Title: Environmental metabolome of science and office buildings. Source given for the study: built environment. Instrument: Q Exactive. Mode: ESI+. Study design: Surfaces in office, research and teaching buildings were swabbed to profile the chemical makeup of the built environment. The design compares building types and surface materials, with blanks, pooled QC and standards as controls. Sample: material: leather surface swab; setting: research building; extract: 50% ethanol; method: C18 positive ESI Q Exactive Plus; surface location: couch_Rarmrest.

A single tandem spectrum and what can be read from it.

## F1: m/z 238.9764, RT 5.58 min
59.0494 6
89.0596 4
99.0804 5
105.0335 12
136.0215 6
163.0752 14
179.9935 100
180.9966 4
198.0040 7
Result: Tentatively 2-(Thiocyanomethylthio)benzothiazole, N#CSCSc1nc2ccccc2s1 (C9H6N2S3, [M+H]+). Likely class: Benzothiazoles. (p = 0.58).
Chance of each structure for C9H6N2S3 [M+H]+: 58% 2-(Thiocyanomethylthio)benzothiazole, N#CSCSc1nc2ccccc2s1; 42% none of these
Peaks: m/z 136.0215 C7H6NS+ loss of C2HNS2; m/z 179.9935 C8H6NS2+ loss of CHNS
